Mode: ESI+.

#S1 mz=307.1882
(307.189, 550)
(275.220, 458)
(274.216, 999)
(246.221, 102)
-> The ion is C16H28NaO4+. This ion alone may not settle the call. Retention 4.8 min.

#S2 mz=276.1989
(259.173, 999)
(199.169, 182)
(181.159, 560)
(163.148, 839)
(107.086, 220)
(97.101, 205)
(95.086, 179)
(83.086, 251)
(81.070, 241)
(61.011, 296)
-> Precursor loses NH3 to 259.173. Tentative formulas, best first: C14H30NO2S+ (score 0.85, explains 90%). Top candidate: [M+H]+ of C14H29NO2S. If C14H30NO2S+: peaks explained: 259.173 C14H27O2S+, 199.169 C12H23O2+, 181.159 C12H21O+, 163.148 C12H19+, 107.086 C8H11+, 97.101 C7H13+, 95.086 C7H11+, 83.086 C6H11+, 81.070 C6H9+, 61.011 C2H5S+. Retention 4.8 min.

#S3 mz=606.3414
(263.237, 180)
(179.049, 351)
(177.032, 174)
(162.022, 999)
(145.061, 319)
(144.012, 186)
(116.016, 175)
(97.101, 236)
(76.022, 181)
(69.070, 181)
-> C28H52N3O9S+; most likely C28H51N3O9S as [M+H]+. No structure assigned. Likely class: Carboxylic acids and derivatives. Retention 4.8 min.
Fragment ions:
69.070: C5H9+
76.022: C2H6NS+
97.101: C7H13+
116.016: C4H6NOS+
144.012: C5H6NO2S+
145.061: C5H9N2O3+
162.022: C5H8NO3S+
263.237: C18H31O+

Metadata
Sample origin: Mus musculus
Mass spectrometer: Q Exactive
Sample metadata: strain: C57BL/6N; method: C18 reverse phase, positive mode, Q Exactive; health: healthy; treatment: control (no sleep deprivation); extract: methanol-water (4:1); material: serum
Dataset: ONR Primary - plasma
Accession: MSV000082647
